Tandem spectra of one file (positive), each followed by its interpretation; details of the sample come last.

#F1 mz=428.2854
83.050 ... 253
87.045 ... 480 (C4H7O2+)
89.060 ... 1061 (C4H9O2+)
97.065 ... 276
99.081 ... 404 (C6H11O+)
101.060 ... 876 (C5H9O2+)
103.039 ... 550 (C4H7O3+)
103.076 ... 4014 (C5H11O2+)
107.086 ... 256
115.076 ... 591 (C6H11O2+)
117.055 ... 10000 (C5H9O3+)
117.091 ... 3306 (C6H13O2+)
131.070 ... 6431 (C6H11O3+)
133.086 ... 324
145.086 ... 2495 (C7H13O3+)
147.101 ... 463 (C7H15O3+)
161.081 ... 1689 (C7H13O4+)
161.117 ... 1484 (C8H17O3+)
175.098 ... 306
175.133 ... 1202 (C9H19O3+)
179.091 ... 384
219.158 ... 389
233.174 ... 370
329.174 ... 245
375.178 ... 368
393.150 ... 311
393.190 ... 508
411.300 ... 509
C19H42NO9+; most likely C19H38O9 as [M+NH4]+. No structure assigned. (p = 0.83). Retention 385 s.
Candidates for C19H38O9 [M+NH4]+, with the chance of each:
  COC(=O)CCOCCOCCOCCOCCOCCOCCOC(C)C, p=18%
  CCOCCOCCOCCOCCOCCOCCOCCC(=O)OCC, p=14%
  other, p=68%

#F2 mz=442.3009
79.055 ... 167
81.070 ... 788 (C6H9+)
85.065 ... 113
87.045 ... 233
89.060 ... 200
97.065 ... 125
99.081 ... 604 (C6H11O+)
101.060 ... 178
103.039 ... 365
103.076 ... 147
111.081 ... 128
113.096 ... 470 (C7H13O+)
115.076 ... 776 (C6H11O2+)
117.055 ... 10000 (C5H9O3+)
117.091 ... 1436 (C6H13O2+)
131.070 ... 1564 (C6H11O3+)
141.091 ... 137
145.086 ... 341
157.086 ... 693 (C8H13O3+)
161.081 ... 1111 (C7H13O4+)
171.102 ... 1116 (C9H15O3+)
175.097 ... 316
175.133 ... 596 (C9H19O3+)
179.092 ... 302
233.174 ... 199
245.138 ... 420
389.199 ... 122
407.161 ... 141
C20H44NO9+; most likely C20H40O9 as [M+NH4]+. No structure assigned. (p = 0.89). Retention 405 s.

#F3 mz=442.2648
77.060 ... 146
81.070 ... 105
87.045 ... 220
89.060 ... 281
97.065 ... 136
99.081 ... 126
101.060 ... 285
101.096 ... 131
103.039 ... 806 (C4H7O3+)
103.076 ... 217
115.076 ... 549 (C6H11O2+)
117.055 ... 10000 (C5H9O3+)
117.091 ... 2766 (C6H13O2+)
129.091 ... 110
131.070 ... 4043 (C6H11O3+)
133.086 ... 111
141.091 ... 189
145.086 ... 1244 (C7H13O3+)
155.106 ... 129
161.081 ... 129
175.097 ... 653 (C8H15O4+)
175.133 ... 1035 (C9H19O3+)
233.138 ... 198
233.174 ... 281
251.149 ... 257
407.161 ... 102
425.275 ... 201
C19H40NO10+; most likely C19H36O10 as [M+NH4]+. No structure assigned. (p = 0.90). Retention 399 s.

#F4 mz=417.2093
199.111 ... 108
227.107 ... 273
273.167 ... 4341 (C12H26NaO5+)
345.188 ... 8765 (C15H30NaO7+)
417.209 ... 10000 (precursor)
C18H34NaO9+; most likely C18H34O9 as [M+Na]+. No structure assigned. This scan alone may not settle the call. (p = 0.72). Retention 405 s.

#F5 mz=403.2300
322.174 ... 100
331.209 ... 9712 (C15H32NaO6+)
345.152 ... 793 (C14H26NaO8+)
345.189 ... 283
385.213 ... 135
403.230 ... 10000 (precursor)
Ion formula probably C18H36NaO8+. (p = 0.86). Retention 404 s.

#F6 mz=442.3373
81.070 ... 982 (C6H9+)
85.065 ... 254
87.045 ... 762 (C4H7O2+)
89.060 ... 385
97.065 ... 404 (C6H9O+)
99.081 ... 684 (C6H11O+)
101.060 ... 264
101.096 ... 533 (C6H13O+)
103.039 ... 1709 (C4H7O3+)
103.076 ... 481 (C5H11O2+)
113.096 ... 709 (C7H13O+)
115.076 ... 1862 (C6H11O2+)
117.055 ... 6104 (C5H9O3+)
117.091 ... 10000 (C6H13O2+)
131.070 ... 8218 (C6H11O3+)
145.086 ... 1493 (C7H13O3+)
147.065 ... 280
157.086 ... 279
161.081 ... 424 (C7H13O4+)
171.102 ... 1486 (C9H15O3+)
175.097 ... 670 (C8H15O4+)
175.133 ... 4038 (C9H19O3+)
233.174 ... 1489 (C12H25O4+)
251.185 ... 455 (C12H27O5+)
291.216 ... 275
367.269 ... 467 (C18H39O7+)
407.205 ... 249
425.313 ... 1191
Tentatively PPG (7), CC(O)COC(C)COC(C)COC(C)COC(C)COC(C)COC(C)CO or a related isomer (C21H44O8, [M+NH4]+). Class: Organooxygen compounds. (p = 0.66). Retention 411 s.
Candidates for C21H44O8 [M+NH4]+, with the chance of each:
  PPG (7), CC(O)COC(C)COC(C)COC(C)COC(C)COC(C)COC(C)CO, p=40%
  OCCCOCCCOCCCOCCCOCCCOCCCOCCCO, p=16%
  other, p=44%

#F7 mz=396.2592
75.045 ... 119
85.065 ... 165
87.081 ... 256
97.065 ... 2175 (C6H9O+)
101.060 ... 158
103.076 ... 616 (C5H11O2+)
107.086 ... 116
115.076 ... 8525 (C6H11O2+)
117.091 ... 632 (C6H13O2+)
129.055 ... 118
131.070 ... 10000 (C6H11O3+)
132.074 ... 180
141.091 ... 169
161.117 ... 148
171.101 ... 227
173.117 ... 199
175.133 ... 281
189.112 ... 247
247.154 ... 117
269.153 ... 118
297.147 ... 148
301.142 ... 148
315.158 ... 254
333.169 ... 240
343.153 ... 273
343.190 ... 134
361.163 ... 482
379.174 ... 340
Ion formula probably C18H38NO8+. (p = 0.65). Retention 384 s.

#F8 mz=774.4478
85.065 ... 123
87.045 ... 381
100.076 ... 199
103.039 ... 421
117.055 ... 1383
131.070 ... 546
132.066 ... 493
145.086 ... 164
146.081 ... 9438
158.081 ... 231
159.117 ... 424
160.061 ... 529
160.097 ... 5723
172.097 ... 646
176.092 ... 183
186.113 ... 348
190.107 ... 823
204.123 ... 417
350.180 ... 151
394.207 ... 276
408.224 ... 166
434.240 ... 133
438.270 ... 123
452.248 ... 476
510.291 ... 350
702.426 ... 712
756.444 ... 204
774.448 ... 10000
By mass alone: 172.097 C8H14NO3+, 160.097 C7H14NO3+, 160.061 C6H10NO4+, 146.081 C6H12NO3+, 132.066 C5H10NO3+, 131.070 C6H11O3+, 117.055 C5H9O3+. Retention 412 s.

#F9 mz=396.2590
85.065 ... 131
97.065 ... 733 (C6H9O+)
103.076 ... 1301 (C5H11O2+)
115.076 ... 2854 (C6H11O2+)
117.091 ... 374
129.055 ... 222
131.070 ... 10000 (C6H11O3+)
139.075 ... 130
145.086 ... 152
173.117 ... 124
175.133 ... 152
189.112 ... 468 (C9H17O4+)
191.128 ... 113
212.118 ... 194
269.154 ... 165
273.149 ... 135
283.132 ... 118
287.164 ... 115
297.149 ... 163
301.144 ... 135
315.159 ... 253
329.138 ... 119
333.170 ... 207
343.154 ... 247
343.191 ... 152
361.164 ... 420
361.202 ... 157
379.175 ... 300
Ion formula probably C18H38NO8+. (p = 0.53). Retention 403 s.

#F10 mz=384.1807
81.070 ... 213
97.065 ... 303
99.081 ... 530 (C6H11O+)
101.097 ... 401 (C6H13O+)
102.055 ... 230
115.076 ... 1622 (C6H11O2+)
116.071 ... 156
116.079 ... 133
117.055 ... 1310 (C5H9O3+)
117.091 ... 10000 (C6H13O2+)
131.070 ... 605 (C6H11O3+)
135.080 ... 1060 (C9H11O+)
145.086 ... 155
156.065 ... 709 (C7H10NO3+)
157.122 ... 200
175.133 ... 3977 (C9H19O3+)
193.143 ... 227
233.175 ... 1606
251.185 ... 312
265.122 ... 188
291.217 ... 172
303.159 ... 137
309.227 ... 258
321.170 ... 132
331.153 ... 177
349.164 ... 290
367.269 ... 2681
384.179 ... 829 (precursor)
Ion formula probably C22H26NO5+. This ion alone may not settle the call. (p = 0.79). Retention 381 s.

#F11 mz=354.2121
87.045 ... 1073 (C4H7O2+)
89.060 ... 433 (C4H9O2+)
101.060 ... 446 (C5H9O2+)
103.076 ... 865 (C5H11O2+)
113.060 ... 305
115.076 ... 407 (C6H11O2+)
117.055 ... 4463 (C5H9O3+)
117.091 ... 352
127.123 ... 305
131.070 ... 7124 (C6H11O3+)
141.091 ... 2656 (C8H13O2+)
145.086 ... 10000 (C7H13O3+)
194.118 ... 630 (C11H16NO2+)
231.138 ... 364
245.154 ... 287
255.138 ... 302
259.133 ... 369
273.148 ... 663
276.113 ... 304
277.143 ... 324
291.159 ... 597
301.143 ... 651
301.180 ... 338
319.154 ... 1198
319.190 ... 375
322.164 ... 512
336.193 ... 415
337.161 ... 804
Ion formula probably C15H32NO8+. (p = 0.64). Retention 379 s.

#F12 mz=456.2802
81.071 ... 204
87.045 ... 361
89.060 ... 412 (C4H9O2+)
95.050 ... 225
99.044 ... 242
101.060 ... 212
103.039 ... 1104 (C4H7O3+)
103.076 ... 1072 (C5H11O2+)
107.086 ... 232
109.065 ... 193
113.060 ... 185
115.075 ... 389
117.055 ... 6753 (C5H9O3+)
117.091 ... 737 (C6H13O2+)
119.086 ... 206
121.101 ... 211
127.075 ... 196
131.070 ... 10000 (C6H11O3+)
133.086 ... 222
149.096 ... 187
155.107 ... 212
161.117 ... 186
175.097 ... 420 (C8H15O4+)
175.133 ... 304
189.112 ... 351
375.179 ... 240
403.167 ... 256
421.182 ... 341
C20H42NO10+; most likely C20H38O10 as [M+NH4]+. No structure assigned. (p = 0.70). Retention 401 s.

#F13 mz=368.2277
85.065 ... 194
87.045 ... 1034 (C4H7O2+)
99.081 ... 111
101.060 ... 139
103.039 ... 130
103.076 ... 537 (C5H11O2+)
115.076 ... 144
117.055 ... 3391 (C5H9O3+)
117.091 ... 506 (C6H13O2+)
131.070 ... 7886 (C6H11O3+)
145.086 ... 10000 (C7H13O3+)
161.081 ... 265
161.117 ... 151
163.097 ... 202
175.133 ... 127
189.112 ... 154
203.127 ... 285
221.138 ... 183
259.169 ... 103
269.153 ... 109
273.148 ... 127
287.164 ... 247
305.138 ... 106
305.174 ... 159
315.158 ... 213
333.132 ... 143
333.169 ... 385
351.181 ... 191
C16H34NO8+; most likely C16H30O8 as [M+NH4]+. No structure assigned. (p = 0.71). Retention 403 s.

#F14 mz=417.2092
273.167 ... 4363 (C12H26NaO5+)
345.188 ... 9023 (C15H30NaO7+)
417.209 ... 10000 (precursor)
C18H34NaO9+; most likely C18H34O9 as [M+Na]+. No structure assigned. (p = 0.78). Retention 384 s.
Candidates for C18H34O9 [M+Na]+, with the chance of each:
  C=CCOCCOCCOCCOCCOCCOCCOCCC(=O)O, p=9%
  CCCCOCCOCCOCCOCCOCCC(=O)OCCC(=O)O (in silico), p=4%
  other, p=87%

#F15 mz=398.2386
85.065 ... 117
103.039 ... 103
103.076 ... 1387 (C5H11O2+)
115.076 ... 258
117.055 ... 2281 (C5H9O3+)
117.091 ... 757 (C6H13O2+)
131.070 ... 10000 (C6H11O3+)
132.074 ... 146
133.075 ... 114
141.091 ... 121
145.086 ... 544 (C7H13O3+)
163.111 ... 117
175.133 ... 288
189.112 ... 380
247.154 ... 115
363.179 ... 107
381.248 ... 413
C17H36NO9+; most likely C17H32O9 as [M+NH4]+. No structure assigned. Class: Carboxylic acids and derivatives. (p = 0.75). Retention 390 s.

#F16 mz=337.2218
81.070 ... 230
85.065 ... 302
87.045 ... 1727 (C4H7O2+)
93.070 ... 156
95.086 ... 145
99.081 ... 275
107.086 ... 157
109.065 ... 151
117.091 ... 1045 (C6H13O2+)
119.086 ... 155
131.070 ... 252
135.080 ... 145
145.086 ... 10000 (C7H13O3+)
159.117 ... 181
161.096 ... 146
171.117 ... 154
175.133 ... 201
213.127 ... 150
231.138 ... 170
245.154 ... 151
259.133 ... 202
264.077 ... 157
273.148 ... 255
291.158 ... 173
301.143 ... 160
301.179 ... 176
319.153 ... 267
319.190 ... 173
Ion formula probably C16H33O7+. This ion alone may not settle the call. (p = 0.87). Retention 404 s.

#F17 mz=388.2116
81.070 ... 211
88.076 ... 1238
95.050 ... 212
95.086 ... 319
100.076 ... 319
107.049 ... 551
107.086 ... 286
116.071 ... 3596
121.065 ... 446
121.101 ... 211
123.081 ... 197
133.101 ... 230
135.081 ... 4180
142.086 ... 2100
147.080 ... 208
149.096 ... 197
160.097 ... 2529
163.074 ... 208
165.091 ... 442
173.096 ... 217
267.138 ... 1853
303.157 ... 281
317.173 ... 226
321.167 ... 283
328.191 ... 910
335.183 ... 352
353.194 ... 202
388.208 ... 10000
Precursor loses C2H4O2 to 328.191. Tentative formulas, best first: C22H30NO5+ (score 0.81, explains 82%). Under C22H30NO5+: fragment formulas: 328.191 C20H26NO3+, 267.138 C18H19O2+, 173.096 C12H13O+, 165.091 C10H13O2+, 160.097 C7H14NO3+, 149.096 C10H13O+, 147.080 C10H11O+, 142.086 C7H12NO2+, 135.081 C9H11O+, 133.101 C10H13+, 123.081 C8H11O+, 121.101 C9H13+, 121.065 C8H9O+, 116.071 C5H10NO2+, 107.086 C8H11+, 107.049 C7H7O+, 100.076 C5H10NO+, 95.086 C7H11+, 95.050 C6H7O+, 88.076 C4H10NO+, 81.070 C6H9+. Retention 416 s.

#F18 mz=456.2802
81.070 ... 100
85.065 ... 136
87.045 ... 164
89.060 ... 146
97.065 ... 142
99.081 ... 125
101.060 ... 142
101.096 ... 111
103.039 ... 361
103.076 ... 1073 (C5H11O2+)
113.060 ... 333
115.076 ... 443 (C6H11O2+)
117.055 ... 1074 (C5H9O3+)
117.091 ... 1245 (C6H13O2+)
123.080 ... 103
127.076 ... 116
131.070 ... 10000 (C6H11O3+)
145.086 ... 197
175.099 ... 112
175.133 ... 569 (C9H19O3+)
189.112 ... 538 (C9H17O4+)
233.174 ... 152
247.153 ... 116
403.218 ... 111
421.181 ... 166
439.292 ... 108
456.282 ... 122 (precursor)
C20H42NO10+; most likely C20H38O10 as [M+NH4]+. No structure assigned. (p = 0.80). Retention 413 s.

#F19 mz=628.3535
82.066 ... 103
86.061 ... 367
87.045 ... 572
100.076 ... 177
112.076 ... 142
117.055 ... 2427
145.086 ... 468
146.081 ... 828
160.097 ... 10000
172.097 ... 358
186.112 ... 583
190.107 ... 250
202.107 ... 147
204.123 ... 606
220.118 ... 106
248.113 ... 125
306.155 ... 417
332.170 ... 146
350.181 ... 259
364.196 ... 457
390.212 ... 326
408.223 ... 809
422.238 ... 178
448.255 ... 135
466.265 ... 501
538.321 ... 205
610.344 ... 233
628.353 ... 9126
Tentative formulas, best first: C28H54NO14+ (score 0.83, explains 92%). Under C28H54NO14+: assigned ions: 466.265 C21H40NO10+, 408.223 C18H34NO9+, 364.196 C16H30NO8+, 306.155 C13H24NO7+, 204.123 C9H18NO4+, 186.112 C9H16NO3+, 160.097 C7H14NO3+, 146.081 C6H12NO3+, 145.086 C7H13O3+, 117.055 C5H9O3+, 87.045 C4H7O2+. Retention 404 s.

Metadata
Source given for the study: environmental samples
Mass spectrometer: Q Exactive
Preparation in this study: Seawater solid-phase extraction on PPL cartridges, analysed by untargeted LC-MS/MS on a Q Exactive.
Material: coastal sea water DOM
Extract: PPL solid-phase extraction
Study: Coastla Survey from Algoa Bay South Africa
